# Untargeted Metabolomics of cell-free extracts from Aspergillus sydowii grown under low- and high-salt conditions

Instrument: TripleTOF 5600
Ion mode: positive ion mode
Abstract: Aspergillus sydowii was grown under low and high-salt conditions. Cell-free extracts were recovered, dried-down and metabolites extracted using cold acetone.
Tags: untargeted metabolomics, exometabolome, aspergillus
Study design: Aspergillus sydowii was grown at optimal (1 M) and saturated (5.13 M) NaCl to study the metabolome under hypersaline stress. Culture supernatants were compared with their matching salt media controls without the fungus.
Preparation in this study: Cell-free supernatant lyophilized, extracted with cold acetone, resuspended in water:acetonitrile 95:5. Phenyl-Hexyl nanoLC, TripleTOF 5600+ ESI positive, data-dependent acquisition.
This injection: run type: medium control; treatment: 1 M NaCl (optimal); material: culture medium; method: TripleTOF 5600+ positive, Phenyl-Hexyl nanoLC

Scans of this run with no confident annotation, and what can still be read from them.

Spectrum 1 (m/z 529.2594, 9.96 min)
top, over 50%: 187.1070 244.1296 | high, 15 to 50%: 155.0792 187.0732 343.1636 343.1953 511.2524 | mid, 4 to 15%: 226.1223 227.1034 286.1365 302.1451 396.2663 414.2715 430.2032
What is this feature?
C22H37N6O9+; most likely C22H36N6O9 as [M+H]+. No structure assigned. Class: Polypeptides.
Possible structures for C22H36N6O9 [M+H]+ (probability): CC(NC(=O)C1CCCN1C(=O)CNC(=O)C(NC(=O)C(CCC(=O)O)NC(=O)CN)C(C)C)C(=O)O (in silico) (14%) | other (86%)
Peak assignments: 511.2524 = C22H35N6O8+ (H2O lost) | 414.2715 = C19H36N5O5+ (C3HNO4 lost) | 244.1296 = C10H18N3O4+ | 226.1223 = C15H16NO+ | 187.1070 = C8H15N2O3+

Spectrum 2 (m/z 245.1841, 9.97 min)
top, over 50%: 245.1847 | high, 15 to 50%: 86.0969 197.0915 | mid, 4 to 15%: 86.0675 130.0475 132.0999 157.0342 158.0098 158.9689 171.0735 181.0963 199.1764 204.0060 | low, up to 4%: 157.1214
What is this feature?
Ion formula C12H25N2O3+; adduct and structure open. A better scan would help confirm this.

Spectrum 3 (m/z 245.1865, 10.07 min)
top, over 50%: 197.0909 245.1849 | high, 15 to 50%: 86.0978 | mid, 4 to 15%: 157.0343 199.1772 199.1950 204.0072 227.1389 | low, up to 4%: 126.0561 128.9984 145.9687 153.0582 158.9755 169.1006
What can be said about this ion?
Best ion formula, uncertain: C12H25N2O3+. A better scan would help confirm this.

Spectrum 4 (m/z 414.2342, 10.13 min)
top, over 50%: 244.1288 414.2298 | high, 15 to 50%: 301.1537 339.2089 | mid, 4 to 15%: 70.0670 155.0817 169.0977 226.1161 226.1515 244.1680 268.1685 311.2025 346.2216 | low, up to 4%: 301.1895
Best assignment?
C18H32N5O6+; most likely C18H31N5O6 as [M+H]+. No structure assigned. A better scan would help confirm this.
Peak assignments: 244.1288 = C10H18N3O4+ (C8H14N2O2 lost) | 226.1515 = C6H20N5O4+ (C12H12O2 lost) | 169.0977 = C8H13N2O2+ | 155.0817 = C7H11N2O2+ | 70.0670 = C4H8N+

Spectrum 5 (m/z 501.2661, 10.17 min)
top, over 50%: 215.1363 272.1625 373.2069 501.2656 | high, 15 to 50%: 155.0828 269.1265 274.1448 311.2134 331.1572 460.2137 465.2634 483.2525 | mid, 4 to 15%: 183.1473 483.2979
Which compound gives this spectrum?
Candidate ion formulas, none certain: C24H38N4NaO6+, score 0.12. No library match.

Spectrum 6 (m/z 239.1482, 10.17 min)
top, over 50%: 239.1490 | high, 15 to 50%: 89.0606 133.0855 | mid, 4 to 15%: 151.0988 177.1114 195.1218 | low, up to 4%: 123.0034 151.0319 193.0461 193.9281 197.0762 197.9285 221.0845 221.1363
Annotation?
[M+H]+ of C10H22O6, probably pentaethylene glycol, OCCOCCOCCOCCOCCO.
Possible structures for C10H22O6 [M+H]+ (probability): pentaethylene glycol, OCCOCCOCCOCCOCCO (88%) | other (12%)
Peak assignments: 239.1490 = C10H23O6+ (precursor) | 221.1363 = C10H21O5+ (H2O lost) | 195.1218 = C8H19O5+ (C2H4O lost) | 177.1114 = C8H17O4+ (C2H6O2 lost) | 133.0855 = C6H13O3+ (C4H10O3 lost) | 89.0606 = C4H9O2+ (C6H14O4 lost)

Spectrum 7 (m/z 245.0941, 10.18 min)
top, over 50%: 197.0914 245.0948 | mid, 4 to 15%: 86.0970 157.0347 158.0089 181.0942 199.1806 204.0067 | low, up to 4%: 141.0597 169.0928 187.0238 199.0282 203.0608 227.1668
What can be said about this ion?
C10H17N2O3S+; most likely C10H16N2O3S as [M+H]+. No structure assigned. A better scan would help confirm this.
Possible structures for C10H16N2O3S [M+H]+ (probability): CSCCC1NC(=O)C2CC(O)CN2C1=O (39%) | CSCCC1N=C(O)C2CCC(O)N2C1=O (in silico) (6%) | CSCCC1NC(=O)C2C(O)CCN2C1=O (in silico) (3%) | other (52%)
Peak assignments: 245.0948 = C10H17N2O3S+ (precursor) | 197.0914 = C9H13N2O3+ (CH4S lost) | 86.0970 = C5H12N+ (C5H5NO3S lost)

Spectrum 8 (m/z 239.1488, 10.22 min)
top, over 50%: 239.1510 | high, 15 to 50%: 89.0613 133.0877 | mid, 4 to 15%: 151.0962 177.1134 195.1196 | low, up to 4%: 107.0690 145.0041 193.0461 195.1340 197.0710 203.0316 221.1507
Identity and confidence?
[M+H]+ of C10H22O6, probably pentaethylene glycol, OCCOCCOCCOCCOCCO.
Possible structures for C10H22O6 [M+H]+ (probability): pentaethylene glycol, OCCOCCOCCOCCOCCO (89%) | other (11%)
Peak assignments: 239.1510 = C10H23O6+ (precursor) | 177.1134 = C8H17O4+ (C2H6O2 lost) | 151.0962 = C6H15O4+ (C4H8O2 lost) | 133.0877 = C6H13O3+ (C4H10O3 lost) | 89.0613 = C4H9O2+ (C6H14O4 lost)

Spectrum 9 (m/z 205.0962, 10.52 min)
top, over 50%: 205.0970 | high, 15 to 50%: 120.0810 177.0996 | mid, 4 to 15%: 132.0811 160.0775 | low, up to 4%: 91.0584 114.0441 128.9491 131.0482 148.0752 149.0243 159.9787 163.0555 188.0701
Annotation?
[M+H]+ of C11H12N2O2; a weak lead is O=C1CNC(=O)C(Cc2ccccc2)N1 or something close to it. Class: Carboxylic acids and derivatives.
Possible structures for C11H12N2O2 [M+H]+ (probability): O=C1CNC(=O)C(Cc2ccccc2)N1 (55%) | other (45%)
Peak assignments: 205.0970 = C11H13N2O2+ (precursor) | 188.0701 = C11H10NO2+ (NH3 lost) | 160.0775 = C10H10NO+ (CH3NO lost) | 148.0752 = C9H10NO+ (C2H3NO lost) | 132.0811 = C9H10N+ (C2H3NO2 lost) | 131.0482 = C9H7O+ (C2H6N2O lost) | 120.0810 = C8H10N+ (C3H3NO2 lost)

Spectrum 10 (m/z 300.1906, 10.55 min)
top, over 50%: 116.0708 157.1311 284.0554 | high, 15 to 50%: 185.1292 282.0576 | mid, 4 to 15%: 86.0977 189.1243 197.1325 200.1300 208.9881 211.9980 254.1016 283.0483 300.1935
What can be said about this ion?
Small ions: 116.0708 C5H10NO2+, 86.0977 C5H12N+. No formula scored well. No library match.

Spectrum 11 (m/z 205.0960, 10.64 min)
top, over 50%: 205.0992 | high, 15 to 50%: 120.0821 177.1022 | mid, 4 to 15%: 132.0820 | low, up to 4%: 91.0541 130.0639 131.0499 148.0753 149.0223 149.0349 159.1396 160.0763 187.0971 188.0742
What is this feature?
[M+H]+ of C11H12N2O2; a weak lead is O=C1CNC(=O)C(Cc2ccccc2)N1 or something close to it. Class: Carboxylic acids and derivatives.
Possible structures for C11H12N2O2 [M+H]+ (probability): O=C1CNC(=O)C(Cc2ccccc2)N1 (56%) | other (44%)
Peak assignments: 205.0992 = C11H13N2O2+ (precursor) | 177.1022 = C10H13N2O+ (CO lost) | 160.0763 = C10H10NO+ (CH3NO lost) | 148.0753 = C9H10NO+ (C2H3NO lost) | 132.0820 = C9H10N+ (C2H3NO2 lost) | 131.0499 = C9H7O+ (C2H6N2O lost) | 130.0639 = C9H8N+ (C2H5NO2 lost) | 120.0821 = C8H10N+ (C3H3NO2 lost)

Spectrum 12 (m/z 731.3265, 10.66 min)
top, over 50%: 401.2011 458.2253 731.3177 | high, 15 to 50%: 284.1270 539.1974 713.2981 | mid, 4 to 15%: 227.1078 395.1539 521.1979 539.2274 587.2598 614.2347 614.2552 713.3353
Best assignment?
Candidate ion formulas, none certain: C39H47N4O10+, score 0.13. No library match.

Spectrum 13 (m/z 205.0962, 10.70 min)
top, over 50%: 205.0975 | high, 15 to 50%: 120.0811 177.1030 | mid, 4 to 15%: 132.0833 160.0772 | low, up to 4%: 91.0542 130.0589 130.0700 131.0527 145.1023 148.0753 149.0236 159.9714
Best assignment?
[M+H]+ of C11H12N2O2; a weak lead is O=C1CNC(=O)C(Cc2ccccc2)N1 or something close to it.
Possible structures for C11H12N2O2 [M+H]+ (probability): O=C1CNC(=O)C(Cc2ccccc2)N1 (55%) | other (45%)
Peak assignments: 205.0975 = C11H13N2O2+ (precursor) | 177.1030 = C10H13N2O+ (CO lost) | 160.0772 = C10H10NO+ (CH3NO lost) | 148.0753 = C9H10NO+ (C2H3NO lost) | 120.0811 = C8H10N+ (C3H3NO2 lost)

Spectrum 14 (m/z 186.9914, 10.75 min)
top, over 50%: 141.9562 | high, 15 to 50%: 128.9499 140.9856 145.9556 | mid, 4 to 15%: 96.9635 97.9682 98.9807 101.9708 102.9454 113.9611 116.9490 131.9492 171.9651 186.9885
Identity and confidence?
Likely inorganic or metal-containing ion.

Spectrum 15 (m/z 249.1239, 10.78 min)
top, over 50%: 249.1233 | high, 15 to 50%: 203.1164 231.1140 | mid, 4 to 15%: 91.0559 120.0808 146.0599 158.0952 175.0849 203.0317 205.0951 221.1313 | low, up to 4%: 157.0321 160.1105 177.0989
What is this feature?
Probably not a sample metabolite as such: calcium adduct ion, CaC9H23NO4+.

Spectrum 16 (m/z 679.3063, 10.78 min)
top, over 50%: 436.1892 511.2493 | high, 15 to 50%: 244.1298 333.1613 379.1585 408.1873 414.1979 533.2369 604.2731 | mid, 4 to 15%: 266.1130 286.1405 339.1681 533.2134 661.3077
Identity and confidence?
Best ion formula, uncertain: C29H43N8O11+. A better scan would help confirm this.
Peak assignments: 604.2731 = C27H38N7O9+ (C2H5NO2 lost)

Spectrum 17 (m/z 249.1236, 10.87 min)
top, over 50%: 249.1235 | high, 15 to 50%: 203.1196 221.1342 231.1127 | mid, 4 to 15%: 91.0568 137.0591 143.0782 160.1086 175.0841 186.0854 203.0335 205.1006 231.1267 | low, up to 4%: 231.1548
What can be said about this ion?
Probably not a sample metabolite as such: calcium adduct ion, CaC9H23NO4+.

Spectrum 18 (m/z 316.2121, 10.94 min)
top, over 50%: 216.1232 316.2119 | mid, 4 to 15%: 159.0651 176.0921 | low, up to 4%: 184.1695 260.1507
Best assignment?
[M+H]+ of C16H29NO5; best candidate, uncertain: COC(=O)CCC(=O)OCCN1C(C)(C)CC(O)CC1(C)C.
Possible structures for C16H29NO5 [M+H]+ (probability): COC(=O)CCC(=O)OCCN1C(C)(C)CC(O)CC1(C)C (64%) | C=C(CC(=O)OC)OOCCN1C(C)(C)CC(O)CC1(C)C (6%) | COC(=O)CCC(=O)OCCN1C(C)(C)CCC(O)C1(C)C (3%) | other (27%)
Peak assignments: 316.2119 = C16H30NO5+ (precursor) | 260.1507 = C12H22NO5+ (C4H8 lost) | 216.1232 = C10H18NO4+ (C6H12O lost) | 176.0921 = C7H14NO4+ (C9H16O lost) | 159.0651 = C7H11O4+ (C9H19NO lost)

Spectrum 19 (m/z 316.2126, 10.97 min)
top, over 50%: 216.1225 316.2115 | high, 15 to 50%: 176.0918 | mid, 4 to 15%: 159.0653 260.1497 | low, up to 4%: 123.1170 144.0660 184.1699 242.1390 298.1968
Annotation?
[M+H]+ of C16H29NO5; best candidate, uncertain: COC(=O)CCC(=O)OCCN1C(C)(C)CC(O)CC1(C)C.
Possible structures for C16H29NO5 [M+H]+ (probability): COC(=O)CCC(=O)OCCN1C(C)(C)CC(O)CC1(C)C (64%) | C=C(CC(=O)OC)OOCCN1C(C)(C)CC(O)CC1(C)C (6%) | COC(=O)CCC(=O)OCCN1C(C)(C)CCC(O)C1(C)C (3%) | other (27%)
Peak assignments: 316.2115 = C16H30NO5+ (precursor) | 260.1497 = C12H22NO5+ (C4H8 lost) | 216.1225 = C10H18NO4+ (C6H12O lost) | 176.0918 = C7H14NO4+ (C9H16O lost) | 159.0653 = C7H11O4+ (C9H19NO lost)

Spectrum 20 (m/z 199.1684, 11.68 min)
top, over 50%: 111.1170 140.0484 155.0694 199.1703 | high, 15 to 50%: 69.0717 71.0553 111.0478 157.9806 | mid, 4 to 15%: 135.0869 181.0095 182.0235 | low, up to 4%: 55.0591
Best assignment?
Ion formula C12H23O2+; adduct and structure open.

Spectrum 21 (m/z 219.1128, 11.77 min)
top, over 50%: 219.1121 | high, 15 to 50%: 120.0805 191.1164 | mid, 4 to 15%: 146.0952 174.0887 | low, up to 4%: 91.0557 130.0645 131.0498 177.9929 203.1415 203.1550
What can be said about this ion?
C12H15N2O2+; most likely C12H14N2O2 as [M+H]+. No structure assigned.
Possible structures for C12H14N2O2 [M+H]+ (probability): Cyclo(L-Phe-Ala), CC1NC(=O)C(Cc2ccccc2)NC1=O (48%) | other (52%)
Peak assignments: 219.1121 = C12H15N2O2+ (precursor) | 191.1164 = C11H15N2O+ (CO lost) | 146.0952 = C10H12N+ (C2H3NO2 lost) | 131.0498 = C9H7O+ (C3H8N2O lost) | 120.0805 = C8H10N+ (C4H5NO2 lost)

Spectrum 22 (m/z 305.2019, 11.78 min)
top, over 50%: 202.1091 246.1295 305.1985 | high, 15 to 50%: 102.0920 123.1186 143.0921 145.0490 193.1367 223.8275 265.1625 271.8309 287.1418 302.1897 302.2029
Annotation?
Losses from the precursor: C3H9N to 246.1295. Small ions: 123.1186 C9H15+. No formula scored well. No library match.

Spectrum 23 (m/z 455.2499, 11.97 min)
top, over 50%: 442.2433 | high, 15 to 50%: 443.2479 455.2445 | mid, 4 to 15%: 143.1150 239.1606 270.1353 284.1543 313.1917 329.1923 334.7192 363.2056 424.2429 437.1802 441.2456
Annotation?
Best ion formula, uncertain: C20H39O11+. A better scan would help confirm this.
Peak assignments: 455.2445 = C20H39O11+ (precursor) | 363.2056 = C17H31O8+ (C3H8O3 lost) | 329.1923 = C17H29O6+ (C3H10O5 lost)

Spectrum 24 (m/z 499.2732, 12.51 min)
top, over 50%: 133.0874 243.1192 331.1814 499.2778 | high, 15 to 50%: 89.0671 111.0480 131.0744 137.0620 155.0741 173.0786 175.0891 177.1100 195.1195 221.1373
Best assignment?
Best ion formula, uncertain: C22H43O12+. A better scan would help confirm this.

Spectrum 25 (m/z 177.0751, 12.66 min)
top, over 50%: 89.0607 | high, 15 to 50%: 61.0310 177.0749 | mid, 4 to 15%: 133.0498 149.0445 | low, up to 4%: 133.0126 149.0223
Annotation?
C7H13O5+; most likely C7H12O5 as [M+H]+. No structure assigned.
Peak assignments: 177.0749 = C7H13O5+ (precursor) | 149.0445 = C5H9O5+ (C2H4 lost) | 133.0498 = C5H9O4+ (C2H4O lost) | 89.0607 = C4H9O2+ (C3H4O3 lost)

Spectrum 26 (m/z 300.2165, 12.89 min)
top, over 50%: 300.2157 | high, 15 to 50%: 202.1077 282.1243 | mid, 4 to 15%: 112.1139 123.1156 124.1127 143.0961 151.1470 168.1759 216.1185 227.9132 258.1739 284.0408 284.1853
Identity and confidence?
Losses from the precursor: C5H8O4 to 168.1759. Small ions: 168.1759 C11H22N+, 124.1127 C8H14N+, 112.1139 C7H14N+. No formula scored well. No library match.

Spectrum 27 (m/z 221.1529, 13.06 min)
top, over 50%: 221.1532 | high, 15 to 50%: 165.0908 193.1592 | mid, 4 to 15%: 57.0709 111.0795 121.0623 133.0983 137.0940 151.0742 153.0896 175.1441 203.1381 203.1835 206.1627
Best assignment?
C14H21O2+; most likely C14H20O2 as [M+H]+. No structure assigned. A better scan would help confirm this.
Peak assignments: 221.1532 = C14H21O2+ (precursor) | 193.1592 = C13H21O+ (CO lost) | 165.0908 = C10H13O2+ (C4H8 lost) | 153.0896 = C9H13O2+ (C5H8 lost) | 151.0742 = C9H11O2+ (C5H10 lost) | 111.0795 = C7H11O+ (C7H10O lost) | 57.0709 = C4H9+ (C10H12O2 lost)

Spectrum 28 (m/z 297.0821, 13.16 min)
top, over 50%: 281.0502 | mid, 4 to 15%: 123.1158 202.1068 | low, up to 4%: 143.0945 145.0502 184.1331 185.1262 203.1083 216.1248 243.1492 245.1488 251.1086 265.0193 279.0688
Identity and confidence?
Likely siloxane background ion.

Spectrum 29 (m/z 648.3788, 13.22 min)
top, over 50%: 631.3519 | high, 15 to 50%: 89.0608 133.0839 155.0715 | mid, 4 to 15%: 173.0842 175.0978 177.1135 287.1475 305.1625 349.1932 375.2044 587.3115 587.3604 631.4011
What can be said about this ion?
C28H58NO15+; most likely C28H54O15 as [M+NH4]+. No structure assigned.
Possible structures for C28H54O15 [M+NH4]+ (probability): OCCOCCOCCOCCOCCOCCOC1COC2C(OCCOCCOCCOCCOCCO)COC12 (in silico) (8%) | O=C(O)CCCCC(=O)OCCOCCOCCOCCOCCOCCOCCOCCOCCOCCOCCO (5%) | other (87%)
Peak assignments: 631.3519 = C28H55O15+ (NH3 lost) | 587.3604 = C27H55O13+ (CH3NO2 lost) | 349.1932 = C27H25+ | 287.1475 = C14H23O6+ | 177.1135 = C8H17O4+ | 175.0978 = C8H15O4+ | 155.0715 = C8H11O3+ | 89.0608 = C4H9O2+
